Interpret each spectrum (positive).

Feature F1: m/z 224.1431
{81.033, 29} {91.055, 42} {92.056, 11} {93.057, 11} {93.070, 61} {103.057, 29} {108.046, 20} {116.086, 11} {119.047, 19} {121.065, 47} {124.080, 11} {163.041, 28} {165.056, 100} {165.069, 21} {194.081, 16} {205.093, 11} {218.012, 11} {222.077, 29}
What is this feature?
Losses from the precursor: C3H9N to 165.069. No confident formula. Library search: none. Elutes at 2.7 min.

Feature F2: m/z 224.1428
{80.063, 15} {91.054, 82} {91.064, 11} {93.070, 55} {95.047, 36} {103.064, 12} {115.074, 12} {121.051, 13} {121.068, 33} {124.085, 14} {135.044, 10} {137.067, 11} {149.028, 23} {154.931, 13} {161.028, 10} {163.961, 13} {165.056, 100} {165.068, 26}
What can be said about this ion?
Losses from the precursor: C3H9N to 165.068. Formula candidates: C16H18N+ (38% of fragment height). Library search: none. Elutes at 3.8 min.

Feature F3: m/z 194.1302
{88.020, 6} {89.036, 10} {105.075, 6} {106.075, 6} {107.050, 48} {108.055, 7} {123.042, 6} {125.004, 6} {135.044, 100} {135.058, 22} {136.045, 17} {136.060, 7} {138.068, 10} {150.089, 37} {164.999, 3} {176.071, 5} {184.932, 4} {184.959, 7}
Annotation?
Best ion formula, uncertain: C10H16N3O+. This spectrum alone may not be enough to confirm it. Elutes at 4.3 min.

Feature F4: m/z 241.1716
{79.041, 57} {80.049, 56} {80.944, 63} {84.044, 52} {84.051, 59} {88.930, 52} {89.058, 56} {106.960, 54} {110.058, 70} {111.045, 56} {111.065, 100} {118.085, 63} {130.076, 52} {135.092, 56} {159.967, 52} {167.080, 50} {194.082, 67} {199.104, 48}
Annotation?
No confident formula. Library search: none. Elutes at 2.9 min.

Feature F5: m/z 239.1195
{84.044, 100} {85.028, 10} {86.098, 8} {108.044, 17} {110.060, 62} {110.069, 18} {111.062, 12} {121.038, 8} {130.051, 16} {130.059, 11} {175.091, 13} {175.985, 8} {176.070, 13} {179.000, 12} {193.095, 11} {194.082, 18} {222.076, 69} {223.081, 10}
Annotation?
No confident formula. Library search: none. Elutes at 2.6 min.

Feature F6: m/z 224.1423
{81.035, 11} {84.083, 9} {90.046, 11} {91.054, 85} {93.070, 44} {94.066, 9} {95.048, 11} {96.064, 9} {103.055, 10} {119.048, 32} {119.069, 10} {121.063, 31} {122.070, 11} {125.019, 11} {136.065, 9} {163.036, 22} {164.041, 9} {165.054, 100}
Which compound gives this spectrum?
Fragments with one fitting formula: 94.066 C6H8N+. No confident formula. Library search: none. Elutes at 3.9 min.

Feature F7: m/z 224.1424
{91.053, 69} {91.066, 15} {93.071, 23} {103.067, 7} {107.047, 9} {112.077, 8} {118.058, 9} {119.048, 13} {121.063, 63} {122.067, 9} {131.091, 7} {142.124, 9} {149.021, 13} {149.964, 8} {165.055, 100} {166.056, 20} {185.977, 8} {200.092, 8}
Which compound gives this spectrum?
Fragments with one fitting formula: 93.071 C7H9+. Formula candidates: C11H18N3O2+ (54% of fragment height). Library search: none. Elutes at 4.1 min.

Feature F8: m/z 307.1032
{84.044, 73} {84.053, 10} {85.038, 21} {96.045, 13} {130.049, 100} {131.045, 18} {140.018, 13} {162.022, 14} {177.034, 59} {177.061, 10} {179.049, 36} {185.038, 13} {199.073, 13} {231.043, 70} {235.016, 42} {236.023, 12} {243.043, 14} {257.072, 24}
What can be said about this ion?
Fragments with one fitting formula: 85.038 C3H5N2O+. No confident formula. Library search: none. Elutes at 3.1 min.

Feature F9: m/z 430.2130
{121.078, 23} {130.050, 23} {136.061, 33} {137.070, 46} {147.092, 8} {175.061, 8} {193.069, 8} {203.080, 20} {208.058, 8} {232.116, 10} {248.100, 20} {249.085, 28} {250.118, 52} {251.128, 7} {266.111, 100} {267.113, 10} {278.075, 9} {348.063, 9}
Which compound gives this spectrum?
No confident formula. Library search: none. Elutes at 2.2 min.

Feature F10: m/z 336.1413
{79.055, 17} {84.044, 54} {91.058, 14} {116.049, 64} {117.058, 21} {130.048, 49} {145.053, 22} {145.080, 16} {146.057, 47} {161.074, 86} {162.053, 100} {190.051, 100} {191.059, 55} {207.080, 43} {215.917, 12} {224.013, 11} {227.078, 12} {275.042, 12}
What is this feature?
Fragments with one fitting formula: 79.055 C6H7+. Formula candidates: C16H22N3O3S+ (85% of fragment height). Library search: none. Elutes at 2.9 min.

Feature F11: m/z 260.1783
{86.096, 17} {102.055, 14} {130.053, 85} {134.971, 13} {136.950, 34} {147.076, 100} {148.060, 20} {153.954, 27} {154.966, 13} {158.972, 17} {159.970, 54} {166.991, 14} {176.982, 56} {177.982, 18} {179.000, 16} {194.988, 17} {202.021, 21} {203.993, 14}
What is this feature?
Fragments with one fitting formula: 86.096 C5H12N+. No confident formula. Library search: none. Elutes at 2.8 min.

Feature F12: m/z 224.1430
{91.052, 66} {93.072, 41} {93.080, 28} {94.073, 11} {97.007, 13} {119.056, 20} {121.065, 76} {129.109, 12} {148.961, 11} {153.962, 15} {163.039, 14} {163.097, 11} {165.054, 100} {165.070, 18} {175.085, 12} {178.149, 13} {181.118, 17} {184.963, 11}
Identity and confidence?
Losses from the precursor: C3H9N to 165.070. Fragments with one fitting formula: 93.072 C7H9+. No confident formula. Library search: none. Elutes at 3.5 min.

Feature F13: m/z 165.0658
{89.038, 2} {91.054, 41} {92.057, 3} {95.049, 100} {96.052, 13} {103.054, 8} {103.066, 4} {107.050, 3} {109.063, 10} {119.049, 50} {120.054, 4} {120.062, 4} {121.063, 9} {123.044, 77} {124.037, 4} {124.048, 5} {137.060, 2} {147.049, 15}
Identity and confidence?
Formula candidates: C8H9N2O2+ (63% of fragment height). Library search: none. Elutes at 2.3 min.

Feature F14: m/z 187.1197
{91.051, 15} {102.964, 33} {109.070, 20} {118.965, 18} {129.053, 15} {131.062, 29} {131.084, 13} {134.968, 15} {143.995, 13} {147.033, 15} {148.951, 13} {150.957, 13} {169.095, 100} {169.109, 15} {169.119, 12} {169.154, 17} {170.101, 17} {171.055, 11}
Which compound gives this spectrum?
Losses from the precursor: H2O to 169.109, C6H6 to 109.070. No confident formula. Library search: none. Elutes at 3.9 min.

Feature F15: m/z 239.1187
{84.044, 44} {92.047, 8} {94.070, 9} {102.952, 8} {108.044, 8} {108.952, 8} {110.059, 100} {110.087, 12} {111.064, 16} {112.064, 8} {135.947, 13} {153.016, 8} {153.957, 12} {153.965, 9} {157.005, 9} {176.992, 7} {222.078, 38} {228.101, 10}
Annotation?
Formula candidates: C15H15N2O+ (38% of fragment height). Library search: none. Elutes at 2.9 min.

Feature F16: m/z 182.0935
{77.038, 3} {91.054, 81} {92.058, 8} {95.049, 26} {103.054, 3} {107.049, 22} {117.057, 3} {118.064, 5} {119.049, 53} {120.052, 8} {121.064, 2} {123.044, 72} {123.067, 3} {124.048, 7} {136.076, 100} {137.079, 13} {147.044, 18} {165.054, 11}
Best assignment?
Formula candidates: C8H12N3O2+ (88% of fragment height). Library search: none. Elutes at 2.3 min.

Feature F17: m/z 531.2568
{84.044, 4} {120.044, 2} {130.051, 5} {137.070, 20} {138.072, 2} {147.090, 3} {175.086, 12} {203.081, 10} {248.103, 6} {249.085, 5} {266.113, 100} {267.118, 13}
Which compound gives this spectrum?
Formula candidates: C19H39N4O13+ (97% of fragment height). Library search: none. Elutes at 3.2 min.

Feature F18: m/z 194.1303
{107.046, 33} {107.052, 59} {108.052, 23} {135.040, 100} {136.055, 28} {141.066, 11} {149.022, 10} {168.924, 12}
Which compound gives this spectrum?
Best ion formula, uncertain: C10H16N3O+. This spectrum alone may not be enough to confirm it. Some main peaks are unassigned, so the spectrum may be mixed. Elutes at 4.1 min.

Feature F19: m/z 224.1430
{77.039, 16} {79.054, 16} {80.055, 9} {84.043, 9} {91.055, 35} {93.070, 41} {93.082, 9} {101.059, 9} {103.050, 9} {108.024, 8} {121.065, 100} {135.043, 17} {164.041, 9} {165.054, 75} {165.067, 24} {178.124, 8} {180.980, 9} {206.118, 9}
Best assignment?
Losses from the precursor: C3H9N to 165.067. No confident formula. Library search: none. Elutes at 3.6 min.

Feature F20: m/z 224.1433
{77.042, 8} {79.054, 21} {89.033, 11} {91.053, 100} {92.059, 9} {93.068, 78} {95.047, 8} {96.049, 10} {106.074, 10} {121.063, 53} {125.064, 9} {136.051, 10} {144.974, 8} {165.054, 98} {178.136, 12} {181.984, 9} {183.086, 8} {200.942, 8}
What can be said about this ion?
Losses from the precursor: CH2O2 to 178.136. Formula candidates: C11H18N3O2+ (65% of fragment height). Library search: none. Elutes at 4.2 min.

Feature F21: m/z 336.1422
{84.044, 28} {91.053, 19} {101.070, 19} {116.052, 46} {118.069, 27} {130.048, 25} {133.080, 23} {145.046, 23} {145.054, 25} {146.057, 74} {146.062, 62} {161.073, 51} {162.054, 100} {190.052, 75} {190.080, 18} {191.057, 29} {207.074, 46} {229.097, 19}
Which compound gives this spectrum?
Losses from the precursor: C6H10O4 to 190.080. Fragments with one fitting formula: 101.070 C4H9N2O+. Formula candidates: C16H22N3O3S+ (96% of fragment height). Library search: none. Elutes at 2.9 min.

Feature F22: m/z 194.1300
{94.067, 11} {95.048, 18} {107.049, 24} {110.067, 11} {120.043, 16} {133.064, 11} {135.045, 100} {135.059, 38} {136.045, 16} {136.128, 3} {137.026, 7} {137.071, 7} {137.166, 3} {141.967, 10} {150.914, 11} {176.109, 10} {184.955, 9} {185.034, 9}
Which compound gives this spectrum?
Best ion formula, uncertain: C10H16N3O+. This spectrum alone may not be enough to confirm it. Some main peaks are unassigned, so the spectrum may be mixed. Elutes at 3.4 min.

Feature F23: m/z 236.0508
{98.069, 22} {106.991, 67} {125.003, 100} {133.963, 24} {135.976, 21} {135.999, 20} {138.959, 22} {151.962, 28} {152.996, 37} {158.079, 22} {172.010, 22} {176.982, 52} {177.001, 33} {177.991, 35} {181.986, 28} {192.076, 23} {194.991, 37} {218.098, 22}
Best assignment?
Best ion formula, uncertain: C10H10N3O2S+. Some main peaks are unassigned, so the spectrum may be mixed. Elutes at 3.7 min.

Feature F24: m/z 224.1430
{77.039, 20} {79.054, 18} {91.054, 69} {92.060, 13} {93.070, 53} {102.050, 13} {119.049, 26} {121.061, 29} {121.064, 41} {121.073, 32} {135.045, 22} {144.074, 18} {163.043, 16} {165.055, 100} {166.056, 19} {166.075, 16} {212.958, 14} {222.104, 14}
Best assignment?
Formula candidates: C11H18N3O2+ (58% of fragment height). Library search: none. Elutes at 3.6 min.

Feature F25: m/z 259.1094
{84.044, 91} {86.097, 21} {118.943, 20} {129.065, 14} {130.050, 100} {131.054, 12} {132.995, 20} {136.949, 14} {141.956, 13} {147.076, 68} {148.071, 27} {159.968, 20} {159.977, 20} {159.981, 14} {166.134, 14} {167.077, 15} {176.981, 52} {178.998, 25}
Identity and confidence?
Fragments with one fitting formula: 86.097 C5H12N+. No confident formula. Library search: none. Elutes at 2.9 min.
